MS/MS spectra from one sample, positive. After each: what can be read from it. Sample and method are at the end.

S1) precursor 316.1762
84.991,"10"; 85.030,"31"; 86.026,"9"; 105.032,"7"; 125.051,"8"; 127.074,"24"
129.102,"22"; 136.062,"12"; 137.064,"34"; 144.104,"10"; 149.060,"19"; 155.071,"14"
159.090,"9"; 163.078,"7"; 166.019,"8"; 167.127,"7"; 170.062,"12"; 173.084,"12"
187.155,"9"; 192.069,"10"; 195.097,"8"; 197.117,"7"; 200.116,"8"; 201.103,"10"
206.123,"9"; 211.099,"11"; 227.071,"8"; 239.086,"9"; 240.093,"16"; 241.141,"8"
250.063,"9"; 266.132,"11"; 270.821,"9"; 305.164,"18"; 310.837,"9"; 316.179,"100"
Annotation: Tentative composition C15H26NO6+. The call may need more than this one scan. It comes off at 209 s.

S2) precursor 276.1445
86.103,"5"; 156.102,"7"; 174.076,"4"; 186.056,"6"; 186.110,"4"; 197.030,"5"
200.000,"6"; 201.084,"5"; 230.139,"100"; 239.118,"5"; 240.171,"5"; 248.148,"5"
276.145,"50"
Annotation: Tentative composition C12H22NO6+. Likely class: Carboxylic acids and derivatives. Confidence 0.82. It comes off at 211 s.
Fragment ions: 156.102: C8H14NO2+; 174.076: C7H12NO4+; 230.139: C11H20NO4+ (CH2O2 lost); 248.148: C11H22NO5+ (CO lost); 276.145: precursor

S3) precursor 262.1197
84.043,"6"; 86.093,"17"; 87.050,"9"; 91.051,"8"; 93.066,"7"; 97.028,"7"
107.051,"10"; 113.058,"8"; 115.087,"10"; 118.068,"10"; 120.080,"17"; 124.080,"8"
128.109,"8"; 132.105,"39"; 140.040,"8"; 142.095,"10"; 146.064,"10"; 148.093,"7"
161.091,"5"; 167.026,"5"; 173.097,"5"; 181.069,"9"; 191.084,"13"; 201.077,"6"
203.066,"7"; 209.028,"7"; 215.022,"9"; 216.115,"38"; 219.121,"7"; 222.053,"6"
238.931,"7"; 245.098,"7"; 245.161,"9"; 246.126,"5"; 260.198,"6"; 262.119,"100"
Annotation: Neutral losses: CH2O2 to 216.115. Low-mass fragments fit 115.087 C5H11N2O+. Formula: undetermined. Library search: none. It comes off at 213 s.

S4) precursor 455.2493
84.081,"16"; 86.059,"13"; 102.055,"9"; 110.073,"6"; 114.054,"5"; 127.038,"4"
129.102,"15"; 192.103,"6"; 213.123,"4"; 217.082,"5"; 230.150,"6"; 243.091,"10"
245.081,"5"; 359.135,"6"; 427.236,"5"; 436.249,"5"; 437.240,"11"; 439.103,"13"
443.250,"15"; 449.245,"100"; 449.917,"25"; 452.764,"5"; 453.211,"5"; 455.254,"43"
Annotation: Neutral losses: H2O to 437.240. Low-mass fragments fit 102.055 C4H8NO2+, 86.059 C4H8NO+, 84.081 C5H10N+. Often a marker: 84.081 (lysine or pipecolate immonium); isomers are possible. Formula: undetermined. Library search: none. It comes off at 213 s.

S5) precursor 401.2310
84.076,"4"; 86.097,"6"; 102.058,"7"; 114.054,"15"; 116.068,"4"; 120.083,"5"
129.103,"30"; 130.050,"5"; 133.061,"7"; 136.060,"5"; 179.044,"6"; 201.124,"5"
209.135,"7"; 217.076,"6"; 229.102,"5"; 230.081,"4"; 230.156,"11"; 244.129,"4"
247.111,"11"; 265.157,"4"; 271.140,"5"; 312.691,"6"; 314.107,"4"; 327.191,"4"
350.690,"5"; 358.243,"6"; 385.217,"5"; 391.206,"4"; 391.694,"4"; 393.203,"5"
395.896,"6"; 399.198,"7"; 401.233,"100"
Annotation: Low-mass fragments fit 130.050 C5H8NO3+, 129.103 C6H13N2O+, 86.097 C5H12N+. Often a marker: 86.097 (leucine or isoleucine immonium); isomers are possible. Formula: undetermined. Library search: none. It comes off at 214 s.

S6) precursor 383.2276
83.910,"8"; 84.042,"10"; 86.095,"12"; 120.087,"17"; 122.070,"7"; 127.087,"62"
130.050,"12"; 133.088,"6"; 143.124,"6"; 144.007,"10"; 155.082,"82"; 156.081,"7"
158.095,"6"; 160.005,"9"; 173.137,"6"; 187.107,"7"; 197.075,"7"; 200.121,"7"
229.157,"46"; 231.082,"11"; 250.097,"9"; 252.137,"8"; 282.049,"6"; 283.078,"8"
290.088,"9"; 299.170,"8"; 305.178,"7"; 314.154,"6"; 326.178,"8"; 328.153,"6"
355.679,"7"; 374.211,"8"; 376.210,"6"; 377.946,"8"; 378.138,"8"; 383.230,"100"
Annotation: Low-mass fragments fit 156.081 C11H10N+, 130.050 C5H8NO3+. Formula: undetermined. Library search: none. It comes off at 214 s.

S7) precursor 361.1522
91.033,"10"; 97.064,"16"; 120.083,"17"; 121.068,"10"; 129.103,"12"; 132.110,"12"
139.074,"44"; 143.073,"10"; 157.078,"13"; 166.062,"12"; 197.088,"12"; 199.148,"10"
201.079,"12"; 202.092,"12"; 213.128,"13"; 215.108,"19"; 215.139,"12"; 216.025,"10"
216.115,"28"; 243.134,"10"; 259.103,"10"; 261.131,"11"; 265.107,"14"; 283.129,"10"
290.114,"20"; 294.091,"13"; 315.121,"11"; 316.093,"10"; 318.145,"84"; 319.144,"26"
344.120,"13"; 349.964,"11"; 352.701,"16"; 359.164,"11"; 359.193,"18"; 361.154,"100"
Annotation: Neutral losses: HNCO to 318.145, C2H7N to 316.093. Low-mass fragments fit 129.103 C6H13N2O+. Formula: undetermined. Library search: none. It comes off at 216 s.

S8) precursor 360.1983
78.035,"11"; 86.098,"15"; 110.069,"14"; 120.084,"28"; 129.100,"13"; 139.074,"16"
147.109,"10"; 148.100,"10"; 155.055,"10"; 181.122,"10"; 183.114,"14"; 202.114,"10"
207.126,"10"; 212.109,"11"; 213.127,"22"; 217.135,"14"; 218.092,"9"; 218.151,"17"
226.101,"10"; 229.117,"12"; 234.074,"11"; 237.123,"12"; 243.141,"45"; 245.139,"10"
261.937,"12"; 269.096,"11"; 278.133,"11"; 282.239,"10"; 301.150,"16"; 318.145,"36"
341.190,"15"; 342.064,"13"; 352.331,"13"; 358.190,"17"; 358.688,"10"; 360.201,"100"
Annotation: Low-mass fragments fit 86.098 C5H12N+, 78.035 C5H4N+. Often a marker: 86.098 (leucine or isoleucine immonium); isomers are possible. Formula: undetermined. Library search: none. It comes off at 217 s.

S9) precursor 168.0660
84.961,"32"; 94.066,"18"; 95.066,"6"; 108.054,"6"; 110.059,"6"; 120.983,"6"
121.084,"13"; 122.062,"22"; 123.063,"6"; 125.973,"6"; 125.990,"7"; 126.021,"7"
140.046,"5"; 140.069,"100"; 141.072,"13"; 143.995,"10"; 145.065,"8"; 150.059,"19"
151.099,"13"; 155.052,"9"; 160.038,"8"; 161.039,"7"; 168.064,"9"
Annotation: Likely formula C8H9NO3 ([M+H]+, ion C8H10NO3+). It comes off at 219 s.

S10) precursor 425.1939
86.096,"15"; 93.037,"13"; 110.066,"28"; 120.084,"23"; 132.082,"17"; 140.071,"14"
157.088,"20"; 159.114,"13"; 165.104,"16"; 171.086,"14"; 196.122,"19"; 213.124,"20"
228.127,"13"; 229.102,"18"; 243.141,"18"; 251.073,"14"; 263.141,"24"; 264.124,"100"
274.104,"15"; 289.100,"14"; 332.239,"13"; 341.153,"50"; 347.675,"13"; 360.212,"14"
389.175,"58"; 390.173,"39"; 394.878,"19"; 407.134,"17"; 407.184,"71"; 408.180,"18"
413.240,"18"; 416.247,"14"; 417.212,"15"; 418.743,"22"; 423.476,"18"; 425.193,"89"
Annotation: Neutral losses: H2O to 407.184, 2 H2O to 389.175, C6H10O5 to 263.141. Low-mass fragments fit 86.096 C5H12N+. Often a marker: 86.096 (leucine or isoleucine immonium); isomers are possible. Formula: undetermined. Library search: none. It comes off at 220 s.

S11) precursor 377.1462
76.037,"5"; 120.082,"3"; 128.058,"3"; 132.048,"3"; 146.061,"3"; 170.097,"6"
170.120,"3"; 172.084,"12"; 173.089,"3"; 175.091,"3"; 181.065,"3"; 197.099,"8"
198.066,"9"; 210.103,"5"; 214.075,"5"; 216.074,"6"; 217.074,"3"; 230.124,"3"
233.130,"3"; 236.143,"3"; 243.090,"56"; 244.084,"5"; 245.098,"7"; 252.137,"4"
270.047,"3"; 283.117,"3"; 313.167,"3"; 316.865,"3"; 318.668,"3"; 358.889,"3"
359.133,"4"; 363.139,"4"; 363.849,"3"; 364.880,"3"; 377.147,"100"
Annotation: [M+H]+ of C17H20N4O6; best candidate, uncertain: Riboflavin, Cc1cc2nc3c(=O)[nH]c(=O)nc-3n(CC(O)C(O)C(O)CO)c2cc1C. Likely class: Pteridines and derivatives. Confidence 0.61. It comes off at 221 s.
Fragment ions: 120.082: C8H10N+; 146.061: C9H8NO+; 170.097: C12H12N+; 181.065: C13H9O+; 198.066: C11H8N3O+; 210.103: C13H12N3+; 216.074: C8H12N2O5+•; 233.130: C13H17N2O2+; 283.117: C14H19O6+ (C3H2N4 lost); 359.133: C17H19N4O5+ (H2O lost); 377.147: precursor
Candidates for C17H20N4O6 [M+H]+, with the chance of each: 0.61 Riboflavin, Cc1cc2nc3c(=O)[nH]c(=O)nc-3n(CC(O)C(O)C(O)CO)c2cc1C; 0.11 Cc1cc2nc(-c3nnco3)c(=O)n(CC(O)C(O)C(O)CO)c2cc1C; 0.07 Cc1cc2nc3[nH]c(=O)n(CC(O)C(O)C(O)CO)c(=O)c3nc2cc1C; 0.06 Cc1cccc2c1nc1c(=O)n(C)c(=O)nc-1n2CC(O)C(O)C(O)CO; 0.15 other

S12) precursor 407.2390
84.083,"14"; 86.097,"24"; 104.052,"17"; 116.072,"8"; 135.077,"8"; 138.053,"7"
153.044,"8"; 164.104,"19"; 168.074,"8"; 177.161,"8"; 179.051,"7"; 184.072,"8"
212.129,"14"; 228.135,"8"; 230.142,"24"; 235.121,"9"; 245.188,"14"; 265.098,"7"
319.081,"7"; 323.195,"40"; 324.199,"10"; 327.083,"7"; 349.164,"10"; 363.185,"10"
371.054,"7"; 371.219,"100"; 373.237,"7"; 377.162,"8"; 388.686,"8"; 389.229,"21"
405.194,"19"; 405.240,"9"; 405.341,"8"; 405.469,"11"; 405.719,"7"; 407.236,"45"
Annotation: Neutral losses: H2O to 389.229, 2 H2O to 371.219, C6H10O5 to 245.188. Low-mass fragments fit 86.097 C5H12N+. Formula candidates: C18H35N2O8+ 0.46. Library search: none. It comes off at 222 s.

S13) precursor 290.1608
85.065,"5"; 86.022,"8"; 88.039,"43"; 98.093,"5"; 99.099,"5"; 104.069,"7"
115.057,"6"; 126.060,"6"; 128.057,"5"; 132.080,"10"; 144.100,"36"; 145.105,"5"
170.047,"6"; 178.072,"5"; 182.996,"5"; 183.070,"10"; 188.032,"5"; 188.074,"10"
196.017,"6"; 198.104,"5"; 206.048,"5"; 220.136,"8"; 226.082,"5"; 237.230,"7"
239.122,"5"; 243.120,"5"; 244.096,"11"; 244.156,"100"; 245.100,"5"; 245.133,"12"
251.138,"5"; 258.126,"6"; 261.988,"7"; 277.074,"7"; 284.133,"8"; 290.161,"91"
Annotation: Neutral losses: CH2O2 to 244.156. Low-mass fragments fit 88.039 C3H6NO2+. Formula: undetermined. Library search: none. It comes off at 227 s.

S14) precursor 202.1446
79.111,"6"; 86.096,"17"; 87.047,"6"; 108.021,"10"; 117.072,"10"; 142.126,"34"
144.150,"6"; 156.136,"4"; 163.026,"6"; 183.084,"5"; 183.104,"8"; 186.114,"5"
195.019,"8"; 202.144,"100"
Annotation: Likely formula C10H19NO3 ([M+H]+, ion C10H20NO3+). It comes off at 227 s.

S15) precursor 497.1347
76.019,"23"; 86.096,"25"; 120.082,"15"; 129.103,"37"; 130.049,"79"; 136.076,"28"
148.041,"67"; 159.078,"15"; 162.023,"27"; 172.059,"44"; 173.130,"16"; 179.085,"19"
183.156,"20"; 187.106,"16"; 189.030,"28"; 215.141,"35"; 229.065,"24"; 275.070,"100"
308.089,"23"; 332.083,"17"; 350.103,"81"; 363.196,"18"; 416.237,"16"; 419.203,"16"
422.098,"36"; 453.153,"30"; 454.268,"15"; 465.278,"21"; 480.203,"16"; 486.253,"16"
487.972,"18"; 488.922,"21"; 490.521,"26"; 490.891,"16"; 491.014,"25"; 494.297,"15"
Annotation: Low-mass fragments fit 129.103 C6H13N2O+, 120.082 C8H10N+, 86.096 C5H12N+. Often a marker: 120.082 (phenylalanine immonium), 86.096 (leucine or isoleucine immonium); isomers are possible. Formula: undetermined. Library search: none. It comes off at 228 s.

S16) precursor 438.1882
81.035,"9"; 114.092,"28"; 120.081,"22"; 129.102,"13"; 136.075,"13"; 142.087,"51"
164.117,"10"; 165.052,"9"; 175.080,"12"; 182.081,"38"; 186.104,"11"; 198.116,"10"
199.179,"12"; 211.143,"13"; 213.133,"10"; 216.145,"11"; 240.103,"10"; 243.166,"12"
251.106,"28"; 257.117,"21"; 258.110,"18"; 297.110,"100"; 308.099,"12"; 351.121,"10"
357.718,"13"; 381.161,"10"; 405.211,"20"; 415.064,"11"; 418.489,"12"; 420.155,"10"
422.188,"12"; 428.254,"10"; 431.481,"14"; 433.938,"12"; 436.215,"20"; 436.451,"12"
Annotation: Tentative composition C20H28N3O8+. Confidence 0.58. It comes off at 229 s.
Fragment ions: 114.092: C6H12NO+; 120.081: C8H10N+; 129.102: C6H13N2O+; 136.075: C8H10NO+; 142.087: C7H12NO2+; 165.052: C4H9N2O5+; 182.081: C9H12NO3+; 198.116: C13H14N2+•; 240.103: C15H14NO2+; 251.106: C17H15O2+; 257.117: C16H17O3+; 308.099: C14H16N2O6+•; 351.121: C16H19N2O7+ (C4H9NO lost)

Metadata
Organism: Mus musculus
Acquired on: maXis
Sample metadata: treatment: poly I:C, no Streptococcus; material: liver
Study: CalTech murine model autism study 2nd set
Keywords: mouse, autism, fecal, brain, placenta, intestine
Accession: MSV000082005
